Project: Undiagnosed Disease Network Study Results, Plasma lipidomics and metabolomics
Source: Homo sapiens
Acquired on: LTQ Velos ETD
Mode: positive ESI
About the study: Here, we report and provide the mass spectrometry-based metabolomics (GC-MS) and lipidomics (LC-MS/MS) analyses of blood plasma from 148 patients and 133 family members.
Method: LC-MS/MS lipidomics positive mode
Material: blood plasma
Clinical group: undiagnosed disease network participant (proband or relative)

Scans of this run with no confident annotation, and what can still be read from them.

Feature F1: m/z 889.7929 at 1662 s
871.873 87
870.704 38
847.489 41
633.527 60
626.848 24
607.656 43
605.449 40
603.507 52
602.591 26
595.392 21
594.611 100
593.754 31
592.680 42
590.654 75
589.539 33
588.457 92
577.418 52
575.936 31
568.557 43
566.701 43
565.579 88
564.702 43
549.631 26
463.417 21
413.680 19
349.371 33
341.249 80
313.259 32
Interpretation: Tentative composition C55H105N2O6+. This ion alone may not settle the call.

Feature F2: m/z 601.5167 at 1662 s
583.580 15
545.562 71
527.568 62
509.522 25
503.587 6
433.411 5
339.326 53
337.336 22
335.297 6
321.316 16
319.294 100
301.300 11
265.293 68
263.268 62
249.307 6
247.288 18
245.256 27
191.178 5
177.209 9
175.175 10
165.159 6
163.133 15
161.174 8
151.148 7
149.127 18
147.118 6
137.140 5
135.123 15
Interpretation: Tentative composition C39H69O4+. A better scan would help confirm this. Much of the strong signal is not assigned to this ion.

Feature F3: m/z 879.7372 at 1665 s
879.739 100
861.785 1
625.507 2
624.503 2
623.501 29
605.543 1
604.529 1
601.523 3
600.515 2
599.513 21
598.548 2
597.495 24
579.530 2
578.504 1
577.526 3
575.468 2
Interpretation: The ion is C55H100NaO6+. A better scan would help confirm this.

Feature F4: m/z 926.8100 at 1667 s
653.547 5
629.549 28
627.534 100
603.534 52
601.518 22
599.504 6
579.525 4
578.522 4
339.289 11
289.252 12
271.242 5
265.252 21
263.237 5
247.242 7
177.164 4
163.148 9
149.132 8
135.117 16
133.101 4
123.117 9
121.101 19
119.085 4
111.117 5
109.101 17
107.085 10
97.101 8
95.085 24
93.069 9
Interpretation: Tentative composition C59H108NO6+.
Annotated peaks: 93.069 C7H9+ | 95.085 C7H11+ | 97.101 C7H13+ | 107.085 C8H11+ | 109.101 C8H13+ | 111.117 C8H15+ | 119.085 C9H11+ | 121.101 C9H13+ | 123.117 C9H15+ | 133.101 C10H13+ | 135.117 C10H15+ | 149.132 C11H17+ | 163.148 C12H19+ | 177.164 C13H21+ | 247.242 C18H31+ | 263.237 C18H31O+ | 265.252 C18H33O+ | 271.242 C20H31+ | 289.252 C20H33O+ | 339.289 C21H39O3+ | 599.504 C39H67O4+ | 601.518 C39H69O4+ | 603.534 C39H71O4+ | 627.534 C41H71O4+ | 629.549 C41H73O4+

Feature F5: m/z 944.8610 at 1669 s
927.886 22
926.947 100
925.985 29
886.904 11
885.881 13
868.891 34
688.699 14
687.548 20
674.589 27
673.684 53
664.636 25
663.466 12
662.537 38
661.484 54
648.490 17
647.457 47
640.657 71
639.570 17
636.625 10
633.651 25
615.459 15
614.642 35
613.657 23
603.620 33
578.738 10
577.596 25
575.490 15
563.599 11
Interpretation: Tentative composition C60H114NO6+.

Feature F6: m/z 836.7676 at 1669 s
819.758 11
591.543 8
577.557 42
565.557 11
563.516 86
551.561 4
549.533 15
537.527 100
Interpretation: Tentative composition C52H102NO6+. A better scan would help confirm this.

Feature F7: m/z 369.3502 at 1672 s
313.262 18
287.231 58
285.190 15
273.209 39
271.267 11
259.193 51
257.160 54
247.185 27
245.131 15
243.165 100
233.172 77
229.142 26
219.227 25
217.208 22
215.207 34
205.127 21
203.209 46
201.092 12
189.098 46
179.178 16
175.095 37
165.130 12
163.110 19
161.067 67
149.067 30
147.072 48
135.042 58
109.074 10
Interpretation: The ion is C27H45+. A better scan would help confirm this. Much of the strong signal is not assigned to this ion.

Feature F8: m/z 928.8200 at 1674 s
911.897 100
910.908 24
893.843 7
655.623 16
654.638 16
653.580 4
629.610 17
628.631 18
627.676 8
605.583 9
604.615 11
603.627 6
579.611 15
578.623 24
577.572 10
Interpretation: Tentative composition C59H108NO6+. What was isolated is the M+2 isotope of that ion.

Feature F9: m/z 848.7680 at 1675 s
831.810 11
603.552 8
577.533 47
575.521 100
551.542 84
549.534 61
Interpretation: Tentative composition C53H102NO6+.

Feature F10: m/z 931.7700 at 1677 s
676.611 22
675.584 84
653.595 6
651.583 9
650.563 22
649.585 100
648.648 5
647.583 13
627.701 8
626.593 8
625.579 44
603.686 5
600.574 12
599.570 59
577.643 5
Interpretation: The ion is C59H104NaO6+. A better scan would help confirm this.

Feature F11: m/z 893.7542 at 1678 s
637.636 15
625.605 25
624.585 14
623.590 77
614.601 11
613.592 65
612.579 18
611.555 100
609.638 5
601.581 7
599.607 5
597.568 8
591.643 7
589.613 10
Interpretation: The ion is C56H102NaO6+. A better scan would help confirm this.

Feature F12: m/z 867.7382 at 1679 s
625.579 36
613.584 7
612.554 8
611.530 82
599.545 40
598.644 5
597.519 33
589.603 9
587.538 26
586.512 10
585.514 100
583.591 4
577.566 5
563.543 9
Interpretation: The ion is C54H100NaO6+. A better scan would help confirm this.

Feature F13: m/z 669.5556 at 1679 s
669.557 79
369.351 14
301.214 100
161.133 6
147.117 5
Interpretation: Tentatively the lipid CE 18:3 (C45H74O2, [M+Na]+). Confidence 0.55.
Annotated peaks: 147.117 C11H15+ | 161.133 C12H17+ | 301.214 C18H30NaO2+ | 369.351 C27H45+ | 669.557 C45H74NaO2+ precursor

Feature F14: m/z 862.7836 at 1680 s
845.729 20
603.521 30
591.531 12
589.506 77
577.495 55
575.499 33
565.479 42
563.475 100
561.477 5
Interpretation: The ion is C54H104NO6+. A better scan would help confirm this.

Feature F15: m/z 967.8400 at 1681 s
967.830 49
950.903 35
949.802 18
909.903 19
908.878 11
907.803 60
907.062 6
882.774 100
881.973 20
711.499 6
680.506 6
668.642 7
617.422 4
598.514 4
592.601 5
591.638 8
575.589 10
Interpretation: Tentative composition C61H111N2O6+. This ion alone may not settle the call.
